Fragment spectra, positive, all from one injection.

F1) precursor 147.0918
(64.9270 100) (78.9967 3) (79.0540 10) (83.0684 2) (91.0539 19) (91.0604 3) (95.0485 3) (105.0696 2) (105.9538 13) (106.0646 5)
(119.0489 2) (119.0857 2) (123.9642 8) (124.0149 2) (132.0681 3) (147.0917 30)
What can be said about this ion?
Tentative composition C9H11N2+. This spectrum alone may not be enough to confirm it. Much of the strong signal is not assigned to this ion. RT = 7.8 min

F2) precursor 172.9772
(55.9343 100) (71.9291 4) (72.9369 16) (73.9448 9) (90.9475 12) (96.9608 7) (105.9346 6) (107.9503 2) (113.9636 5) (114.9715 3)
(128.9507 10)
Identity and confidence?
Reads as inorganic or metal-containing ion. (p = 0.80). RT = 7.6 min

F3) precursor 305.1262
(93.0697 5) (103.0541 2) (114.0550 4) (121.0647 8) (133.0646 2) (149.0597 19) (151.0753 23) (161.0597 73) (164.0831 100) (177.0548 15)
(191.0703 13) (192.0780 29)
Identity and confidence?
Tentative formulas, best first: C12H22N2O5P+ 0.72. The first would be C12H21N2O5P as [M+H]+. Under C12H22N2O5P+: fragment formulas: 192.0780 C7H15NO3P+, 161.0597 C10H9O2+, 151.0753 C9H11O2+, 149.0597 C9H9O2+, 121.0647 C8H9O+, 114.0550 C5H8NO2+, 93.0697 C7H9+. RT = 8.0 min

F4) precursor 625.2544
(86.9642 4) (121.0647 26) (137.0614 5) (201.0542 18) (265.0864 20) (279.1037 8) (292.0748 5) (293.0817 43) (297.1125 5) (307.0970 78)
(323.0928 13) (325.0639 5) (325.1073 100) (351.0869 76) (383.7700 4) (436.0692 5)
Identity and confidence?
[M+H]+ of C36H36N2O8; probably Grossamide or its isomer, COc1cc(C2Oc3c(OC)cc(C=CC(=O)NCCc4ccc(O)cc4)cc3C2C(=O)NCCc2ccc(O)cc2)ccc1O or a near isomer. Likely class: 2-arylbenzofuran flavonoids. (p = 0.83). RT = 7.8 min.
Structure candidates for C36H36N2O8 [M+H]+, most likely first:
  Grossamide or its isomer, COc1cc(C2Oc3c(OC)cc(C=CC(=O)NCCc4ccc(O)cc4)cc3C2C(=O)NCCc2ccc(O)cc2)ccc1O, p=35%
  COc1cc(C=C(C(=O)NCCc2ccc(O)cc2)C(=Cc2ccc(O)c(OC)c2)C(=O)NCCc2ccc(O)cc2)ccc1O, p=5%
  COc1cc(O)cc(C2Oc3c(OC)cc(C=CC(=O)NCCc4ccc(O)cc4)cc3C2C(=O)NCCc2ccc(O)cc2)c1, p=3%
  none of these, p=57%
Assigned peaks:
  351.0869 = C20H15O6+
  325.1073 = C19H17O5+
  323.0928 = C22H13NO2+•
  307.0970 = C19H15O4+
  297.1125 = C18H17O4+
  265.0864 = C17H13O3+
  201.0542 = C12H9O3+
  121.0647 = C8H9O+

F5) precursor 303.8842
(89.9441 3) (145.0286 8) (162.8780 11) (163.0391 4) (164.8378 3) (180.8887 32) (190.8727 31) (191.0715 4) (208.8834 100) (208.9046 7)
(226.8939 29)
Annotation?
Reads as inorganic or metal-containing ion. (p = 0.80). RT = 7.6 min

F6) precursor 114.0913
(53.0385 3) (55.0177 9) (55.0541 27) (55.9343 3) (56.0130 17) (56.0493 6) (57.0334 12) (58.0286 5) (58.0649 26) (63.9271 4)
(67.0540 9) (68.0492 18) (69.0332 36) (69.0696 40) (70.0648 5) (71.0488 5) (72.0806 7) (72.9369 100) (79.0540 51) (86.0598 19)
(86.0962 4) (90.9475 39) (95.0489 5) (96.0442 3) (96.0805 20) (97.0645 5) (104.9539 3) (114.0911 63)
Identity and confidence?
Likely formula C6H11NO ([M+H]+, ion C6H12NO+). (p = 0.78). RT = 7.8 min.
Structure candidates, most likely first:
  Caprolactam, OC1=NCCCCC1 as [M+H]+, p=12%
  Aminocaproic acid, NCCCCCC(=O)O as [M+H-H2O]+, p=4%
  Leucine, CC(C)CC(N)C(=O)O as [M+H-H2O]+, p=4%
  3-iminohexan-2-one, CCCC(=N)C(C)=O as [M+H]+, p=3%
  none of these, p=77%
Assigned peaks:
  114.0911 = C6H12NO+ precursor
  97.0645 = C6H9O+ loss of NH3
  96.0805 = C6H10N+ loss of H2O
  86.0598 = C4H8NO+ loss of C2H4
  79.0540 = C6H7+ loss of H2O + NH3
  72.0806 = C4H10N+ loss of C2H2O
  71.0488 = C4H7O+ loss of C2H5N
  70.0648 = C4H8N+ loss of C2H4O
  69.0696 = C5H9+ loss of CH3NO
  69.0332 = C4H5O+ loss of C2H7N
  68.0492 = C4H6N+ loss of C2H6O
  67.0540 = C5H7+ loss of CH5NO
  58.0649 = C3H8N+ loss of C3H4O
  58.0286 = C2H4NO+ loss of C4H8
  57.0334 = C3H5O+ loss of C3H7N
  56.0493 = C3H6N+ loss of C3H6O
  56.0130 = C2H2NO+ loss of C4H10
  55.0541 = C4H7+ loss of C2H5NO
  55.0177 = C3H3O+ loss of C3H9N

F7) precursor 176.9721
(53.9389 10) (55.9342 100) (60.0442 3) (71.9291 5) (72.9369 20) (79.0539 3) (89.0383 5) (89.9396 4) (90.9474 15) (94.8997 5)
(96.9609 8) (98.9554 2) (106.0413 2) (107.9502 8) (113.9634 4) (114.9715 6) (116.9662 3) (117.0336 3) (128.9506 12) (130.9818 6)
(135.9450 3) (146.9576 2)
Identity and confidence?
Reads as inorganic or metal-containing ion. (p = 0.80). RT = 7.8 min

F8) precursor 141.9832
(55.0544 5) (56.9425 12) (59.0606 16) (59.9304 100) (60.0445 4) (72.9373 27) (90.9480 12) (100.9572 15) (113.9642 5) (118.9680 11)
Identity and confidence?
Reads as inorganic or metal-containing ion. (p = 0.80). RT = 7.9 min

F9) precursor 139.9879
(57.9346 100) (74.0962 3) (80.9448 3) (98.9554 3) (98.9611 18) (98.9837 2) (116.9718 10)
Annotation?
Reads as inorganic or metal-containing ion. (p = 0.80). RT = 7.5 min

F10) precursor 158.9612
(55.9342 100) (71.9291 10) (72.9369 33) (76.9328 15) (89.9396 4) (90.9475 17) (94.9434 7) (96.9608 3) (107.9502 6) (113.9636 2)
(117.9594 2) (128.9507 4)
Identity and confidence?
Reads as inorganic or metal-containing ion. (p = 0.80). RT = 7.6 min

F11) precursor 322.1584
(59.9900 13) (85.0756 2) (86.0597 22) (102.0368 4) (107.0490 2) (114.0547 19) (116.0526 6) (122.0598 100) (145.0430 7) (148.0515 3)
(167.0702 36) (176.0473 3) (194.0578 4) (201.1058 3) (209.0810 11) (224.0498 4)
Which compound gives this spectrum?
[M+H]+ of C16H23N3O2S; a weak lead is CC(C)N1C(=O)N(c2ccc(O)cc2)CSC1=NC(C)(C)C or something close to it. (p = 0.52). RT = 7.9 min.
Structure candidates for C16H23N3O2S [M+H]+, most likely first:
  CC(C)N1C(=O)N(c2ccc(O)cc2)CSC1=NC(C)(C)C, p=13%
  CC(C)N1C(=O)N(c2cccc(O)c2)CSC1=NC(C)(C)C (in silico), p=4%
  none of these, p=83%
Assigned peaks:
  145.0430 = C5H9N2OS+ loss of C11H15NO
  122.0598 = C7H8NO+
  116.0526 = C5H10NS+
  114.0547 = C5H8NO2+
  86.0597 = C4H8NO+
  59.9900 = CH2NS+

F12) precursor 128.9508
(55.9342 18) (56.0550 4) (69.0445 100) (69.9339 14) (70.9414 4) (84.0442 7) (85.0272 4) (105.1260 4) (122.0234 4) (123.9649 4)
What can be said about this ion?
Tentative composition C2H3Cl2O2+. This spectrum alone may not be enough to confirm it. Much of the strong signal is not assigned to this ion. RT = 7.5 min

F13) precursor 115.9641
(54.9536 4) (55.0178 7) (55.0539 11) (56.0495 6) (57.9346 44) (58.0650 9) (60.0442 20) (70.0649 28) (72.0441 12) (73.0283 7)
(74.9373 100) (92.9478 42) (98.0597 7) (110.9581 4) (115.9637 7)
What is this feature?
Likely nickel adduct ion: NiC2H4NO+. (p = 0.86). RT = 7.9 min

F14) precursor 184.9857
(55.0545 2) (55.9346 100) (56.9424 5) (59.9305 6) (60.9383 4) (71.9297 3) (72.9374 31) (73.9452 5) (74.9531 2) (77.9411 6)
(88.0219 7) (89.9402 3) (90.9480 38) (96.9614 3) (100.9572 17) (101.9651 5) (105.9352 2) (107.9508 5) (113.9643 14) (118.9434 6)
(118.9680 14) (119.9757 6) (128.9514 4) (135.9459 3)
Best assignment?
Reads as inorganic or metal-containing ion. (p = 0.80). RT = 7.8 min

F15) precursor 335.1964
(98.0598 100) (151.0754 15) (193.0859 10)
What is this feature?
Likely formula C18H26N2O4 ([M+H]+, ion C18H27N2O4+). (p = 0.83). RT = 8.0 min.
Assigned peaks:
  193.0859 = C11H13O3+ loss of C7H14N2O
  151.0754 = C9H11O2+ loss of C9H16N2O2
  98.0598 = C5H8NO+

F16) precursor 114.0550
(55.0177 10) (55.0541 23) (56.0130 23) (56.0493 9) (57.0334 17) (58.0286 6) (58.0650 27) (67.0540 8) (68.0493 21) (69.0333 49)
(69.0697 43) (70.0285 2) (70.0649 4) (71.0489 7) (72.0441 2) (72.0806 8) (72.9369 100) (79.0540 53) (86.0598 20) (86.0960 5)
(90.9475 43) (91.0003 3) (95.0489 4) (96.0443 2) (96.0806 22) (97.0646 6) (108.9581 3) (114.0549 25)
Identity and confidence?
Tentative composition C5H8NO2+. RT = 7.5 min

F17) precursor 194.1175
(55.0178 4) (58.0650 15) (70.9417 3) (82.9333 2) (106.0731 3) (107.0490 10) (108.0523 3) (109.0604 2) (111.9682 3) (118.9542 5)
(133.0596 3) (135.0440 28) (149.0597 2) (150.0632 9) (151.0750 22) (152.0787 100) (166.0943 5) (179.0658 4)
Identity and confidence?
Tentative composition C11H16NO2+. Much of the strong signal is not assigned to this ion. RT = 8.0 min

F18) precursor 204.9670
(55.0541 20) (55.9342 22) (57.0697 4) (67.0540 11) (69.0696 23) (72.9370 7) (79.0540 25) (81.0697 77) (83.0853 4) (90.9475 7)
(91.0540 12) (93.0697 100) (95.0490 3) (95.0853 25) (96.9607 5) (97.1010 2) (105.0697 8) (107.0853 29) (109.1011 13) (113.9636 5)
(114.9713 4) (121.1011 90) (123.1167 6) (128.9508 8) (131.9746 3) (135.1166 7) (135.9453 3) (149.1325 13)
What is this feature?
Reads as inorganic or metal-containing ion. This scan alone may not settle the call. (p = 0.78). RT = 7.7 min

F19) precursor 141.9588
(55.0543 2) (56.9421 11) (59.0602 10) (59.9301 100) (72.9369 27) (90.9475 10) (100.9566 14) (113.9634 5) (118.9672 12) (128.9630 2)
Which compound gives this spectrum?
Reads as inorganic or metal-containing ion. (p = 0.80). RT = 8.0 min

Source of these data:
Species: Piper
Mass spectrometer: Orbitrap ID-X
Preparation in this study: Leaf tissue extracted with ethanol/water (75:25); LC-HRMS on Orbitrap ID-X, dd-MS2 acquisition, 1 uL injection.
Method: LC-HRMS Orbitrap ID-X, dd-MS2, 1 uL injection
Extract: ethanol/water 75:25
Material: leaf
Title: Piper Plants LC-HRMS Screening
